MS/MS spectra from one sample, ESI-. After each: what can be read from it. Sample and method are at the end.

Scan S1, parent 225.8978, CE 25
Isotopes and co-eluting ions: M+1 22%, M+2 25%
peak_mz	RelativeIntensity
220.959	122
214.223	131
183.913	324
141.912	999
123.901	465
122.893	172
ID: Reads as inorganic or metal-containing ion. Estimated probability 0.80. Observed at 7.1 min.

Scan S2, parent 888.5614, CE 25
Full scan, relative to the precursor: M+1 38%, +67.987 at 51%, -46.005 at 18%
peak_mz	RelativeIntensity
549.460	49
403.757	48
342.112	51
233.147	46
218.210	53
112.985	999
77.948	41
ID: Ion formula probably C44H84NNaO13P-. Another ion of the same compound would help confirm this. Estimated probability 0.64. Observed at 7.1 min.
Peaks:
- m/z 112.985 C2H2NaO4-

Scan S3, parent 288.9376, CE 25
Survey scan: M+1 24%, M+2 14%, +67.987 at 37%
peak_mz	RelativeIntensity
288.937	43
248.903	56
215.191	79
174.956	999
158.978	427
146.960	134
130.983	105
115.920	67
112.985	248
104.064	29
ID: Reads as inorganic or metal-containing ion. Estimated probability 0.80. Observed at 7.2 min.

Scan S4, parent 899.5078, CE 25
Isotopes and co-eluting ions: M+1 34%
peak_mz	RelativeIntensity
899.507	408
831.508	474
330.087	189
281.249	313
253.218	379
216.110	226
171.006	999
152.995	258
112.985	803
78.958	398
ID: Ion formula probably C43H81O15P2-. Observed at 7.3 min.

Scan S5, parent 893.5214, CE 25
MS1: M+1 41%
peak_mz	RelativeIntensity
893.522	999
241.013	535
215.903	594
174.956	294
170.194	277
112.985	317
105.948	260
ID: Ion formula probably C48H78O13P-. Some main peaks are unassigned, so the spectrum may be mixed. Observed at 7.4 min.

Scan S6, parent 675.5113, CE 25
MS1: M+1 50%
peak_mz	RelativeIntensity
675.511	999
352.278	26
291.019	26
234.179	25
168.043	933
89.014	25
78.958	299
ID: A weak lead: SM 31:1;O3, C36H73N2O7P, [M-H]-. Estimated probability 0.57. Observed at 7.4 min.
Peaks:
- m/z 675.511 C36H72N2O7P- precursor
- m/z 168.043 C4H11NO4P-

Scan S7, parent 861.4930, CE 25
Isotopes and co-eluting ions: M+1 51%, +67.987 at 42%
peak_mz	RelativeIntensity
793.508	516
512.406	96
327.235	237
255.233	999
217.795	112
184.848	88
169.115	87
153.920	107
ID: Ion formula probably C45H75NaO12P-. Observed at 7.4 min.
Peaks:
- m/z 327.235 C22H31O2-
- m/z 255.233 C16H31O2-

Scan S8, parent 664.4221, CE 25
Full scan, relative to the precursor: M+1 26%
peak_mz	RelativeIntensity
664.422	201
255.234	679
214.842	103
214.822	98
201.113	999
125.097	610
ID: C33H63NO10P-; most likely C33H64NO10P as [M-H]-. No structure assigned. Class: Glycerophospholipids. Estimated probability 0.98. Observed at 7.5 min.
Peaks:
- m/z 664.422 C33H63NO10P- precursor
- m/z 255.234 C16H31O2-
- m/z 201.113 C10H17O4-
- m/z 125.097 C8H13O-

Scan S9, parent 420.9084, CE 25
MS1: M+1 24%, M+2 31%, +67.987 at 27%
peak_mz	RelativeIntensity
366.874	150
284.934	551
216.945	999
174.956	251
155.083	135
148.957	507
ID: Reads as inorganic or metal-containing ion. Estimated probability 0.80. Observed at 7.5 min.

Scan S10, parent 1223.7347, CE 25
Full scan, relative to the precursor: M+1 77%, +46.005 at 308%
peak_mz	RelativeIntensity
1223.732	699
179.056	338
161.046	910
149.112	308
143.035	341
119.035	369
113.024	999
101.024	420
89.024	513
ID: Ion formula probably C60H107N2O23-. Estimated probability 0.64. Observed at 7.5 min.
Peaks:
- m/z 1223.732 C60H107N2O23- precursor
- m/z 179.056 C6H11O6-
- m/z 161.046 C6H9O5-
- m/z 143.035 C6H7O4-
- m/z 119.035 C4H7O4-
- m/z 113.024 C5H5O3-
- m/z 101.024 C4H5O3-

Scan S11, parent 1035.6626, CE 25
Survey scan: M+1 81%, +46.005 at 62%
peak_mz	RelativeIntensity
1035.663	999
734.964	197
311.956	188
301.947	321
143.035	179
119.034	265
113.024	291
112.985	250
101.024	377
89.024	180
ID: Ion formula probably C52H95N2O18-. Observed at 7.6 min.

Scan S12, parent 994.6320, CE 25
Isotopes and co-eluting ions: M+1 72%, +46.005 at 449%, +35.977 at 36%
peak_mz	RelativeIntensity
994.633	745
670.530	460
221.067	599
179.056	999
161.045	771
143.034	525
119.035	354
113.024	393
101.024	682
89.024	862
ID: [M-H]- of C50H93NO18; a weak lead is iGb3Cer d18:1/14:0, CCCCCCCCCCCCCC=CC(O)C(COC1OC(CO)C(OC2OC(CO)C(O)C(OC3OC(CO)C(O)C(O)C3O)C2O)C(O)C1O)NC(=O)CCCCCCCCCCCCC or something close to it. Class: Sphingolipids. Estimated probability 0.52. Observed at 7.6 min.
Peaks:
- m/z 994.633 C50H92NO18- precursor
- m/z 670.530 C38H72NO8-
- m/z 221.067 C8H13O7-
- m/z 179.056 C6H11O6-
- m/z 161.045 C6H9O5-
- m/z 119.035 C4H7O4-
- m/z 113.024 C5H5O3-

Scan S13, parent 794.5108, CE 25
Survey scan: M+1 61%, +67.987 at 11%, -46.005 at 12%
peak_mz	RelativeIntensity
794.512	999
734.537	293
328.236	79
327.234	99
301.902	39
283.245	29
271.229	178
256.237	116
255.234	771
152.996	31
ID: Composition C44H74O10P-; not identified further. Class: Glycerophospholipids. The selected precursor is its M+1 isotope peak. Estimated probability 0.92. Observed at 7.7 min.

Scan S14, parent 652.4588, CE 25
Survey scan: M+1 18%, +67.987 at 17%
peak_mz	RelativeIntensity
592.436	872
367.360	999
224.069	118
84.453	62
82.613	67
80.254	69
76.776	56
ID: A weak lead: LPC 24:0, C32H66NO7P, [M+HCOO]-. Estimated probability 0.60. Observed at 7.7 min.
Peaks:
- m/z 592.436 C31H63NO7P-
- m/z 367.360 C24H47O2-
- m/z 224.069 C11H12O5-•

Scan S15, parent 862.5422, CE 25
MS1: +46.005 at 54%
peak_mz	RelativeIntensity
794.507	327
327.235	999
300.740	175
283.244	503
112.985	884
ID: Ion formula probably C51H77NO8P-. Another ion of the same compound would help confirm this. Estimated probability 0.75. Observed at 7.7 min.
Peaks:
- m/z 327.235 C22H31O2-
- m/z 283.244 C21H31-

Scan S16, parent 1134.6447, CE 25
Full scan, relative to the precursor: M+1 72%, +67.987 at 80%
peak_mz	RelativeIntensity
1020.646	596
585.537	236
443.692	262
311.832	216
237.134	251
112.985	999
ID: Ion formula probably C54H95F3NO20-. Another ion of the same compound would help confirm this. Observed at 7.8 min.

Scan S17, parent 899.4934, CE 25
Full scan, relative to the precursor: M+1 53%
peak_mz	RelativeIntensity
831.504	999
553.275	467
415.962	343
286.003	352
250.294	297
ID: A weak lead: PI 34:3, C43H77O13P, [M-H+HCOONa]-. Another ion of the same compound would help confirm this. Estimated probability 0.63. Observed at 7.9 min.

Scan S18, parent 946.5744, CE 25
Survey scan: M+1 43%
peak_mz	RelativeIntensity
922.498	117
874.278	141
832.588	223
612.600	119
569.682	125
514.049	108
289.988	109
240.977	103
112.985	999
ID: Ion formula probably C46H83F3NO15-. Another ion of the same compound would help confirm this. Observed at 7.9 min.

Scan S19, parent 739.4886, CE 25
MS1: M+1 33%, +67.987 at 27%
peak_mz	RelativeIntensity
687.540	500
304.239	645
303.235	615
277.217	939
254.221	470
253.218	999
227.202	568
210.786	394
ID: A weak lead: PC 30:1, C38H74NO8P, [M+Cl]-. The selected precursor is its M+1 isotope peak. Estimated probability 0.68. Observed at 8.0 min.

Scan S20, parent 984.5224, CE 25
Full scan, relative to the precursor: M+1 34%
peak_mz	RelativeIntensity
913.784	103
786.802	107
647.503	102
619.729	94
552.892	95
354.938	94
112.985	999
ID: Ion formula probably C49H78NO19-. Some main peaks are unassigned, so the spectrum may be mixed. Observed at 8.0 min.

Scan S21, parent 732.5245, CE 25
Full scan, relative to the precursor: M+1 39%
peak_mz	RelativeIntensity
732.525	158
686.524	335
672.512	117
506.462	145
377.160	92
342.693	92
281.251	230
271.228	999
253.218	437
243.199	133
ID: Tentative formulas, best first: C38H76N3O6P2- 0.11. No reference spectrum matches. Observed at 8.0 min.

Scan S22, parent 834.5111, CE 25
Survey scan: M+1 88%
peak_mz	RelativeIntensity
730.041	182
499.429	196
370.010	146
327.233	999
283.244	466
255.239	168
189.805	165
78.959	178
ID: C49H73NO8P-; most likely C49H74NO8P as [M-H]-. No structure assigned. Class: Glycerophospholipids. Estimated probability 0.84. Observed at 8.0 min.
Peaks:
- m/z 499.429 C30H60O3P-
- m/z 327.233 C22H31O2-
- m/z 283.244 C21H31-
- m/z 78.959 O3P-

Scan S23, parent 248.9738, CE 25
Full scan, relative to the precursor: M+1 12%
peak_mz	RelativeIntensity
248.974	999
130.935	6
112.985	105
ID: Reads as inorganic or metal-containing ion. A better scan would help confirm this. Estimated probability 0.78. Observed at 8.1 min.

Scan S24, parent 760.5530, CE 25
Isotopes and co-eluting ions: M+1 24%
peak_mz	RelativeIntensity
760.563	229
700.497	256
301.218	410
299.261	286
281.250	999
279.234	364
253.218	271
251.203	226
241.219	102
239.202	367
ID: Ion formula probably C41H79NO9P-. The call may need more than this one scan. Estimated probability 0.68. Observed at 8.1 min.
Peaks:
- m/z 301.218 C20H29O2-
- m/z 281.250 C18H33O2-
- m/z 279.234 C18H31O2-
- m/z 253.218 C16H29O2-
- m/z 251.203 C16H27O2-
- m/z 239.202 C15H27O2-

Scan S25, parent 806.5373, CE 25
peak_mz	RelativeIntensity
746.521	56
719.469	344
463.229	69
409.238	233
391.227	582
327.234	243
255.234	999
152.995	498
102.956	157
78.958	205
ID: Ion formula probably C45H77NO9P-. Another ion of the same compound would help confirm this. Estimated probability 0.67. The spectrum may be mixed. Observed at 8.2 min.
Peaks:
- m/z 719.469 C41H68O8P-
- m/z 409.238 C19H38O7P-
- m/z 391.227 C19H36O6P-
- m/z 327.234 C22H31O2-
- m/z 255.234 C16H31O2-
- m/z 152.995 C3H6O5P-

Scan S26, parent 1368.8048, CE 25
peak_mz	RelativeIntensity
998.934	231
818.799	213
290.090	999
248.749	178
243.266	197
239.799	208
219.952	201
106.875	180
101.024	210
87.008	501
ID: Ion formula probably C66H118N3O26-. Estimated probability 0.53. Observed at 8.2 min.
Peaks:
- m/z 290.090 C11H16NO8-
- m/z 101.024 C4H5O3-
Ranked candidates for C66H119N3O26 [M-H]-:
- GM2 d20:1/15:0, CCCCCCCCCCCCCCCC=CC(O)C(COC1OC(CO)C(OC2OC(CO)C(OC3OC(CO)C(O)C(O)C3NC(C)=O)C(OC3(C(=O)O)CC(O)C(NC(C)=O)C(C(O)C(O)CO)O3)C2O)C(O)C1O)NC(=O)CCCCCCCCCCCCCC: 27%
- GM2 d18:1/17:0, CCCCCCCCCCCCCC=CC(O)C(COC1OC(CO)C(OC2OC(CO)C(OC3OC(CO)C(O)C(O)C3NC(C)=O)C(OC3(C(=O)O)CC(O)C(NC(C)=O)C(C(O)C(O)CO)O3)C2O)C(O)C1O)NC(=O)CCCCCCCCCCCCCCCC: 7%
- something else: 66%

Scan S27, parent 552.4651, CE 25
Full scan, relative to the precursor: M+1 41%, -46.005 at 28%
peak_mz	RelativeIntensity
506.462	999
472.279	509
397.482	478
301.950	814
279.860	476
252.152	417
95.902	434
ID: Ion formula probably C33H62NO5-. Some main peaks are unassigned, so the spectrum may be mixed. Observed at 8.3 min.

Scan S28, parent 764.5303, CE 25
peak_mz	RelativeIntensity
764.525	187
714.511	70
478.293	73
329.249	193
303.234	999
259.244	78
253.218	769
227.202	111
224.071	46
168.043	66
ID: C43H75NO8P-; most likely C43H76NO8P as [M-H]-. No structure assigned. Class: Glycerophospholipids. Estimated probability 0.95. The spectrum may be mixed. Observed at 8.3 min.
Peaks:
- m/z 764.525 C43H75NO8P- precursor
- m/z 714.511 C39H73NO8P-
- m/z 329.249 C22H33O2-
- m/z 303.234 C20H31O2-
- m/z 259.244 C19H31-
- m/z 253.218 C16H29O2-
- m/z 227.202 C14H27O2-
- m/z 224.071 C7H15NO5P-
- m/z 168.043 C4H11NO4P-
Ranked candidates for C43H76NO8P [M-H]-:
- CCCCCC=CCC=CCC=CCC=CCCCC(=O)OC(COC(=O)CCCCCCCC=CCCCCCC)COP(=O)(O)OCCN(C)C: 29%
- CCCCCC=CCC=CCC=CCC=CCCCC(=O)OCC(COP(=O)(O)OCCN(C)C)OC(=O)CCCCCCCC=CCCCCCC: 17%
- something else: 54%

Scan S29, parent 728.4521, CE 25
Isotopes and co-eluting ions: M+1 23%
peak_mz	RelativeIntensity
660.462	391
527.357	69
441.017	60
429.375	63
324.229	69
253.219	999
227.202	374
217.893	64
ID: Tentative formulas, best first: C40H62N3O9- 0.23. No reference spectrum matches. Observed at 8.5 min.

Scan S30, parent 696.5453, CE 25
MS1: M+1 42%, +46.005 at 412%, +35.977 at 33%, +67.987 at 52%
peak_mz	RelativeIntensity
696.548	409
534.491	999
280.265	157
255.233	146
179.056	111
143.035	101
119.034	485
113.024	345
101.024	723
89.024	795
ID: Lipid HexCer 34:2;O2 (C40H75NO8, [M-H]-); chains and positions are not fixed. Observed at 8.5 min.

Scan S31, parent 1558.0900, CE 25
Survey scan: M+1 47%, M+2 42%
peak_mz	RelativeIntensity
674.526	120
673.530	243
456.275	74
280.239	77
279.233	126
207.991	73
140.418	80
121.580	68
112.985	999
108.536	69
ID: Composition C88H155N2O16P2-; not identified further. Another ion of the same compound would help confirm this. Some main peaks are unassigned, so the spectrum may be mixed. Observed at 8.5 min.

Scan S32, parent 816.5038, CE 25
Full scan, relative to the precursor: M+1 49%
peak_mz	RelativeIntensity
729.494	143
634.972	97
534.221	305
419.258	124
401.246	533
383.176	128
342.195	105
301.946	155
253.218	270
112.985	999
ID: Probably PC 30:1, C38H74NO8P, as [M+CF3COO]-. Another ion of the same compound would help confirm this. Estimated probability 0.88. Observed at 8.6 min.
Peaks:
- m/z 342.195 C14H29FNO7-
- m/z 301.946 C7H2F3O8P-•
- m/z 253.218 C16H29O2-

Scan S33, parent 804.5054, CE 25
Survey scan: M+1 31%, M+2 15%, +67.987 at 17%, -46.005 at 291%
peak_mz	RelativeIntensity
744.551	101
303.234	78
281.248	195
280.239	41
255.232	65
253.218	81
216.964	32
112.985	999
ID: Composition C41H75NO12P-; not identified further. Another ion of the same compound would help confirm this. Some main peaks are unassigned, so the spectrum may be mixed. Observed at 8.6 min.

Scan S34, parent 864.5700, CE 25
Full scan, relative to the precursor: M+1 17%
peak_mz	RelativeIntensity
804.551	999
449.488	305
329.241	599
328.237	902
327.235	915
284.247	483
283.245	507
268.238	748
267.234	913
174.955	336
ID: Ion formula probably C48H81NO10P-. The selected precursor is its M+2 isotope peak. Observed at 8.7 min.

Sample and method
Sample origin: Homo sapiens
Mass spectrometer: ABI Sciex 6600 TripleTOF
Genotype: wild type
Material: Cultured cells
Strain: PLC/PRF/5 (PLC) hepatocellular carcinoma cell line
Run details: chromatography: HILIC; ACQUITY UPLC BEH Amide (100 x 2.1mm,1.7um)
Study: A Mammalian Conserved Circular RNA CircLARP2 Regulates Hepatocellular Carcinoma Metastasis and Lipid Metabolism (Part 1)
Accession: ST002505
